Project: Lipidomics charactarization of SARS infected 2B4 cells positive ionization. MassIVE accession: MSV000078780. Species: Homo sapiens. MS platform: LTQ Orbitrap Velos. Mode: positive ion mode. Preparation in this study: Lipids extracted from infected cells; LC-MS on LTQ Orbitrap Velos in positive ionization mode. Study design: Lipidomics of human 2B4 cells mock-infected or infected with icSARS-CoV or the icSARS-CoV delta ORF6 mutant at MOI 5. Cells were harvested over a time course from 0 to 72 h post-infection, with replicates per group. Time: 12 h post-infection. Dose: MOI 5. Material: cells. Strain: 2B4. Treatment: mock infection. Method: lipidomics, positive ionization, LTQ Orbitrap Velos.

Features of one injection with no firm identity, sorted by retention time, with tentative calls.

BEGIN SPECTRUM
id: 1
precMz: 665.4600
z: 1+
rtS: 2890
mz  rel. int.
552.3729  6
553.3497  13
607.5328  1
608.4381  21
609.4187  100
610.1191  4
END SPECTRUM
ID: Ion formula probably C42H64O4P+. What was isolated is the M+2 isotope of that ion. Confidence 0.53.

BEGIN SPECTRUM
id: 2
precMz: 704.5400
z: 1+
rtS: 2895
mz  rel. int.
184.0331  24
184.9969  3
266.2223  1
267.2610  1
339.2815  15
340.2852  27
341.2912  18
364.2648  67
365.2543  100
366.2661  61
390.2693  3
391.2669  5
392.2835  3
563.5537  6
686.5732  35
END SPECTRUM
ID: Ion formula probably C42H74NO7+. This scan alone may not settle the call. Confidence 0.74.
Assigned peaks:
340.2852 C20H38NO3+
366.2661 C21H36NO4+
391.2669 C20H39O7+
563.5537 C41H71+

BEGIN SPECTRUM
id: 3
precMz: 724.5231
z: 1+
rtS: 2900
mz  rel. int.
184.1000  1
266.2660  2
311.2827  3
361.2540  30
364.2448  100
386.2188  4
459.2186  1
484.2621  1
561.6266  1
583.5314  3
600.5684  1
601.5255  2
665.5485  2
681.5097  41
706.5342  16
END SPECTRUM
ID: Ion formula probably C41H75NO7P+. Class: Glycerophospholipids. This scan alone may not settle the call. Confidence 0.79.
Assigned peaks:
364.2448 C21H34NO4+

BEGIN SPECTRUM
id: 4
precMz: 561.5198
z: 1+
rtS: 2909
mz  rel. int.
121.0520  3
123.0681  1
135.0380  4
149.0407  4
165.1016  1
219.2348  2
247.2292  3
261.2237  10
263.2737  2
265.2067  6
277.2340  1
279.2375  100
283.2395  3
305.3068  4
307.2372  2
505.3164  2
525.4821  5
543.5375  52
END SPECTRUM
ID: Ion formula probably C37H69O3+. This scan alone may not settle the call. Much of the strong signal is not assigned to this ion.

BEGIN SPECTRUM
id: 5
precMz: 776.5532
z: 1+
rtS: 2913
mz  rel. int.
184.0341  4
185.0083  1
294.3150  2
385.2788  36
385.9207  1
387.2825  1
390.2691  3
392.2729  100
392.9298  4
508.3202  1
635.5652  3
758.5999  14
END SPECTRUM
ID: Ion formula probably C45H79NO7P+. This scan alone may not settle the call. Confidence 0.62.
Assigned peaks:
184.0341 C4H11NO5P+

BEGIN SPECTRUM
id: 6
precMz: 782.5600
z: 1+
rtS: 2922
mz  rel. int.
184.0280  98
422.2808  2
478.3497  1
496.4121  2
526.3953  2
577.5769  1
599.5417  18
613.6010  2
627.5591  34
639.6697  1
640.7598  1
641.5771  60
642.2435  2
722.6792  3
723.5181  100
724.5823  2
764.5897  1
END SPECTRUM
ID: Ion formula probably C44H81NO8P+. This scan alone may not settle the call. Confidence 0.66.
Assigned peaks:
599.5417 C40H71O3+

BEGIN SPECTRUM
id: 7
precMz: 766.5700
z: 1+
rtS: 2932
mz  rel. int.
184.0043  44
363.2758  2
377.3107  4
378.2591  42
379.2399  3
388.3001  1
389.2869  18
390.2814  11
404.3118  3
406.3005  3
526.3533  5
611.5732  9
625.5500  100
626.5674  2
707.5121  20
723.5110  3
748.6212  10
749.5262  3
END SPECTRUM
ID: Ion formula probably C44H81NO7P+. This scan alone may not settle the call. Confidence 0.67.
Assigned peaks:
611.5732 C42H75O2+
625.5500 C42H73O3+

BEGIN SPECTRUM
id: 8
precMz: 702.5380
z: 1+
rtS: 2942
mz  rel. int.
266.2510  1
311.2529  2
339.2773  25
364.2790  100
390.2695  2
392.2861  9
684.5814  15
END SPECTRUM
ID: Ion formula probably C39H77NO7P+.

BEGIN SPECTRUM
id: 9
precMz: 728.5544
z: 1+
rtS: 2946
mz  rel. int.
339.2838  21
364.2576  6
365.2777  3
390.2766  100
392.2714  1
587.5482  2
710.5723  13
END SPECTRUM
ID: Likely the lipid PE O-36:3 (C41H78NO7P, [M+H]+). This scan alone may not settle the call. Confidence 0.78.
Assigned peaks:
364.2576 C18H39NO4P+

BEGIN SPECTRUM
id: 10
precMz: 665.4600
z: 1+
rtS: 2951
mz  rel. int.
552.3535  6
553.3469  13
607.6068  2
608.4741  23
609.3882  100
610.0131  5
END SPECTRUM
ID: Ion formula probably C42H64O4P+. What was isolated is the M+2 isotope of that ion.

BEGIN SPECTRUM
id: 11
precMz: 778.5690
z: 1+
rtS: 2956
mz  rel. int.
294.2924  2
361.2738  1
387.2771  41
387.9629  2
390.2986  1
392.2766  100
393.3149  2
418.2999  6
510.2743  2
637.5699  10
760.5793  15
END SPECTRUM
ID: Composition C45H81NO7P+; not identified further. Class: Glycerophospholipids. This scan alone may not settle the call. Confidence 0.93.
Assigned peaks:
392.2766 C23H38NO4+

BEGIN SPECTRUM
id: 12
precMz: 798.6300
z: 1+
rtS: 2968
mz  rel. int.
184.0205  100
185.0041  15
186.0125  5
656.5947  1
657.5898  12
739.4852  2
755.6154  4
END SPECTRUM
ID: Ion formula probably C46H89NO7P+. This scan alone may not settle the call. Much of the strong signal is not assigned to this ion.

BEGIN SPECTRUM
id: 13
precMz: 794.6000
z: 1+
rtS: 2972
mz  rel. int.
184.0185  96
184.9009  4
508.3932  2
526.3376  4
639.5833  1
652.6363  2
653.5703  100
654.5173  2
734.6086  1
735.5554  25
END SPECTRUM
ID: Ion formula probably C46H85NO7P+. This scan alone may not settle the call.

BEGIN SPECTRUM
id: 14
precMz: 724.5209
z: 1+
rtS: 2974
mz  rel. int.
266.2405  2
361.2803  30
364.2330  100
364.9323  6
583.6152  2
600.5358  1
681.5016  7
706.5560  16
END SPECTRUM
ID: Ion formula probably C41H75NO7P+. This scan alone may not settle the call.

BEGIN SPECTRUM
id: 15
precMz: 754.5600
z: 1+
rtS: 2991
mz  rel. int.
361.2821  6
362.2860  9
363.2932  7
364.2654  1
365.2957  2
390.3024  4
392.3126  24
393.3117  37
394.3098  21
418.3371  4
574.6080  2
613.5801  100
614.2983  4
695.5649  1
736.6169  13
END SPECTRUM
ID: Tentative formulas, best first: C41H82NNaO7P+, score 0.17. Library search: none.

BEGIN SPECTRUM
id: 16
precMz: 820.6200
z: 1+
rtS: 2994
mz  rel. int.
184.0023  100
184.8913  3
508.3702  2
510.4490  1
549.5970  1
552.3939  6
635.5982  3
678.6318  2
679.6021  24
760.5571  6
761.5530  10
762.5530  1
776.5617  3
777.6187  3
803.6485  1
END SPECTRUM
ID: Precursor loses C3H9N to 761.5530, C2H8NO4P to 679.6021. No formula scored well. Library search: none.

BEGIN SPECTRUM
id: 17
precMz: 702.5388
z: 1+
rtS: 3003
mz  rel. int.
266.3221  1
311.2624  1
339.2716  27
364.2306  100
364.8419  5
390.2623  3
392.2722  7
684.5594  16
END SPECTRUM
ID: Composition C39H77NO7P+; not identified further. This scan alone may not settle the call.

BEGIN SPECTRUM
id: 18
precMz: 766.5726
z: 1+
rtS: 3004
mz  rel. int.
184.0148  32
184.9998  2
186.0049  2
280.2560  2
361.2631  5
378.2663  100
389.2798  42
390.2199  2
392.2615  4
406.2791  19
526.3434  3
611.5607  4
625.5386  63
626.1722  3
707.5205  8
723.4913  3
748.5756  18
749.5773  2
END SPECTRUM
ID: Ion formula probably C44H81NO7P+. Class: Glycerophospholipids. This scan alone may not settle the call. Confidence 0.75.
Assigned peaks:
184.0148 C7H7NO3P+

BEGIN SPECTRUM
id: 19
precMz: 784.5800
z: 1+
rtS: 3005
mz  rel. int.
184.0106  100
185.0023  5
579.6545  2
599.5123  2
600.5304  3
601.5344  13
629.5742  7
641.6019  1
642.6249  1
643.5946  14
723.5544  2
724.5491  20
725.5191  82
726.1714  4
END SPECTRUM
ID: Ion formula probably C44H83NO8P+. Another ion of the same compound would help confirm this. Confidence 0.52.

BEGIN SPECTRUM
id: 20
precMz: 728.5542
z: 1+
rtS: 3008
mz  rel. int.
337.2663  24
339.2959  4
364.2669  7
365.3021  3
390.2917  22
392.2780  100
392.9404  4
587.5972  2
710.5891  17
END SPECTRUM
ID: Ion formula probably C41H79NO7P+. Confidence 0.72.
Assigned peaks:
392.2780 C23H38NO4+

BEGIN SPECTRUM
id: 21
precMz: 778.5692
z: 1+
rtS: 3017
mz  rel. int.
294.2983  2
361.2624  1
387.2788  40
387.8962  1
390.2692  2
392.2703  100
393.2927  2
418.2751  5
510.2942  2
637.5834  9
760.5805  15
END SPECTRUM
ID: Ion formula probably C45H81NO7P+. This scan alone may not settle the call. Confidence 0.80.

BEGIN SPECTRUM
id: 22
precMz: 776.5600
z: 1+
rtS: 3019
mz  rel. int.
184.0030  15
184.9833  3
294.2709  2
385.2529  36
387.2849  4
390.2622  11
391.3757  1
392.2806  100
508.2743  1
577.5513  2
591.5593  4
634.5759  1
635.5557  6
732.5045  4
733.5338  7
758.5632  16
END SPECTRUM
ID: Ion formula probably C45H79NO7P+. This scan alone may not settle the call. Confidence 0.71.
Assigned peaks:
387.2849 C25H39O3+
390.2622 C23H36NO4+
392.2806 C23H38NO4+

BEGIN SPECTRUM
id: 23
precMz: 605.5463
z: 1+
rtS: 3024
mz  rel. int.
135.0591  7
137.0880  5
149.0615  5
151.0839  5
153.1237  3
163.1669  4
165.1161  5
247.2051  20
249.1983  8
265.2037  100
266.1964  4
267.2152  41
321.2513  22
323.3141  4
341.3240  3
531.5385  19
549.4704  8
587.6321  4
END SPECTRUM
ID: Ion formula probably C39H73O4+. This scan alone may not settle the call.

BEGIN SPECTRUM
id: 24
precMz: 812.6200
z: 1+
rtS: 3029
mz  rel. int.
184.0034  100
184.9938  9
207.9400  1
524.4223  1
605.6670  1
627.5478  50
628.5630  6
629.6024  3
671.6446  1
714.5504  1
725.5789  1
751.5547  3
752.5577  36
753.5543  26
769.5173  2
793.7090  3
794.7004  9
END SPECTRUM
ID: A weak lead: PC 38:3, C46H86NO8P, [M+H]+. This scan alone may not settle the call. Confidence 0.66.
Assigned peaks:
628.5630 C41H74NO3+
752.5577 C43H79NO7P+

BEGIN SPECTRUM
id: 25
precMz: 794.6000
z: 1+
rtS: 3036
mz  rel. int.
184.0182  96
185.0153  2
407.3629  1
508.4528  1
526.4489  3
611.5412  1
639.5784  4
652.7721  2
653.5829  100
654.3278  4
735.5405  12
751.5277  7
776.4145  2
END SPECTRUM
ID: Ion formula probably C46H85NO7P+. This scan alone may not settle the call. Much of the strong signal is not assigned to this ion.
